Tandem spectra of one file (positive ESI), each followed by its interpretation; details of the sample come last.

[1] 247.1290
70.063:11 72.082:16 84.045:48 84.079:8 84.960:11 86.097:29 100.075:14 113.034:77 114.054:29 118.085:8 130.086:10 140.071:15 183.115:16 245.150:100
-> Tentative composition C10H19N2O5+. Another ion of the same compound would help confirm this. Eluted at 37 s.

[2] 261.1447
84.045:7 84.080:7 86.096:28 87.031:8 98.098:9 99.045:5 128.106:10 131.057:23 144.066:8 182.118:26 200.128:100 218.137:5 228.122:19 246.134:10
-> Tentative composition C11H21N2O5+. Eluted at 51 s.
Peak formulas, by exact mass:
  m/z 84.045 C4H6NO+ (loss of C7H15NO4)
  m/z 84.080 C5H10N+ (loss of C6H11NO5)
  m/z 86.096 C5H12N+ (loss of C6H9NO5)
  m/z 99.045 C5H7O2+ (loss of C6H14N2O3)
  m/z 128.106 C7H14NO+ (loss of C4H7NO4)
  m/z 144.066 C6H10NO3+ (loss of C5H11NO2)
  m/z 182.118 C10H16NO2+ (loss of CH5NO3)
  m/z 200.128 C10H18NO3+ (loss of CH3NO2)

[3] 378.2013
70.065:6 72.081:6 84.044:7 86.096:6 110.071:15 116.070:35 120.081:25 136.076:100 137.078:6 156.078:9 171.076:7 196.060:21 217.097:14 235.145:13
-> Tentatively Tyr-Val-Pro, CC(C)C(NC(=O)C(N)Cc1ccc(O)cc1)C(=O)N1CCCC1C(=O)O or a related isomer (C19H27N3O5, [M+H]+). Class: Carboxylic acids and derivatives. Eluted at 192 s.
Possible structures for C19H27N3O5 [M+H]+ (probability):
  0.40 Tyr-Val-Pro, CC(C)C(NC(=O)C(N)Cc1ccc(O)cc1)C(=O)N1CCCC1C(=O)O
  0.08 Val-Tyr-Pro, CC(C)C(N)C(=O)NC(Cc1ccc(O)cc1)C(=O)N1CCCC1C(=O)O
  0.52 something else
Peak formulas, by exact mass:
  m/z 70.065 C4H8N+
  m/z 72.081 C4H10N+
  m/z 84.044 C4H6NO+
  m/z 86.096 C5H12N+
  m/z 110.071 C5H8N3+
  m/z 116.070 C5H10NO2+
  m/z 120.081 C8H10N+
  m/z 136.076 C8H10NO+
  m/z 156.078 C6H10N3O2+
  m/z 171.076 C7H11N2O3+
  m/z 196.060 C9H10NO4+ (loss of C10H18N2O)
  m/z 217.097 C12H13N2O2+ (loss of C7H15NO3)
  m/z 235.145 C13H19N2O2+ (loss of C6H9NO3)

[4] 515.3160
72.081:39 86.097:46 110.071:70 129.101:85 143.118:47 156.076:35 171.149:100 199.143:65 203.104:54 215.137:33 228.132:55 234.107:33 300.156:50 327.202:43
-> C23H43N6O7+; most likely C23H42N6O7 as [M+H]+. No structure assigned. This scan alone may not settle the call. Eluted at 197 s.
Possible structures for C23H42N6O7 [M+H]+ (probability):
  0.12 CC(NC(=O)C(NC(=O)CNC(=O)C(C)NC(=O)C(NC(=O)C(N)C(C)C)C(C)C)C(C)C)C(=O)O (in silico)
  0.88 something else
Peak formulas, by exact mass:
  m/z 72.081 C4H10N+
  m/z 86.097 C5H12N+
  m/z 110.071 C5H8N3+
  m/z 129.101 C6H13N2O+
  m/z 143.118 C7H15N2O+
  m/z 156.076 C6H10N3O2+
  m/z 171.149 C9H19N2O+
  m/z 199.143 C10H19N2O2+
  m/z 203.104 C9H11N6+
  m/z 228.132 C8H16N6O2+•
  m/z 300.156 C13H22N3O5+
  m/z 327.202 C15H27N4O4+ (loss of C8H16N2O3)

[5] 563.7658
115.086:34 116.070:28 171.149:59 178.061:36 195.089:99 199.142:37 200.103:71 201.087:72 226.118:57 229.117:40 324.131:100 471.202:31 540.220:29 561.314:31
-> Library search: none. Formula: undetermined. Small ions: 171.149 C9H19N2O+, 116.070 C5H10NO2+, 115.086 C5H11N2O+. Eluted at 203 s.

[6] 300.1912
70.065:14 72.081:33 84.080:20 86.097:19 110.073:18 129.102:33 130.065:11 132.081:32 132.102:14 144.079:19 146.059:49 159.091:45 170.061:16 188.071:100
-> Tentative composition C14H26N3O4+. The call may need more than this one scan. Eluted at 206 s.
Peak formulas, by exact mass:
  m/z 70.065 C4H8N+
  m/z 72.081 C4H10N+
  m/z 84.080 C5H10N+
  m/z 86.097 C5H12N+
  m/z 129.102 C6H13N2O+ (loss of C8H13NO3)
  m/z 130.065 C9H8N+ (loss of C5H18N2O4)
  m/z 132.081 C9H10N+ (loss of C5H16N2O4)
  m/z 132.102 C6H14NO2+ (loss of C8H12N2O2)
  m/z 146.059 C9H8NO+ (loss of C5H18N2O3)
  m/z 159.091 C10H11N2+ (loss of C4H15NO4)

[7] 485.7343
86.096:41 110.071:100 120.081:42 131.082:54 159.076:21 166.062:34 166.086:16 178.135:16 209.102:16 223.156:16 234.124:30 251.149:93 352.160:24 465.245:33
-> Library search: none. Formula: undetermined. Small ions: 159.076 C6H11N2O3+, 131.082 C5H11N2O2+, 120.081 C8H10N+, 110.071 C5H8N3+, 86.096 C5H12N+. Eluted at 222 s.

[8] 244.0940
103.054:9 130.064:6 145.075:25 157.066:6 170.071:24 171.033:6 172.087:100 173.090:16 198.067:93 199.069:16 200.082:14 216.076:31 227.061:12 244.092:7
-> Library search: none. Formula: undetermined. Small ions: 172.087 C10H10N3+, 170.071 C10H8N3+, 103.054 C8H7+. Eluted at 244 s.

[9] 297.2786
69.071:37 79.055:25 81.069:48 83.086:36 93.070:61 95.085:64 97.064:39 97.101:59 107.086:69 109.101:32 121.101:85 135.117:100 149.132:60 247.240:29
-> C19H37O2+; most likely C19H36O2 as [M+H]+. No structure assigned. Class: Fatty Acyls. Eluted at 503 s.
Peak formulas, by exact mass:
  m/z 79.055 C6H7+
  m/z 81.069 C6H9+
  m/z 83.086 C6H11+
  m/z 93.070 C7H9+
  m/z 95.085 C7H11+
  m/z 97.064 C6H9O+
  m/z 97.101 C7H13+
  m/z 107.086 C8H11+ (loss of C11H26O2)
  m/z 109.101 C8H13+ (loss of C11H24O2)
  m/z 121.101 C9H13+ (loss of C10H24O2)
  m/z 135.117 C10H15+ (loss of C9H22O2)
  m/z 149.132 C11H17+ (loss of C8H20O2)

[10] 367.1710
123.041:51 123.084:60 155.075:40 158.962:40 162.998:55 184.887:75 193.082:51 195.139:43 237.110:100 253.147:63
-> Tentative composition C17H28NaO7+. This scan alone may not settle the call. Much of the strong signal is not assigned to this ion. Eluted at 724 s.

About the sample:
Sample origin: Acinonyx jubatus
Acquired on: maXis
Study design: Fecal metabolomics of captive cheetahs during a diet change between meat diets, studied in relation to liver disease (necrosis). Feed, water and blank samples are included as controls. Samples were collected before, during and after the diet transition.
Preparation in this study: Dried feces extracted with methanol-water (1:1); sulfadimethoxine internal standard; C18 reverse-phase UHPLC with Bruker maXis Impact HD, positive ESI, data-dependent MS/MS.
Material: feces
Health: healthy
Method: C18 positive ESI maXis
Project: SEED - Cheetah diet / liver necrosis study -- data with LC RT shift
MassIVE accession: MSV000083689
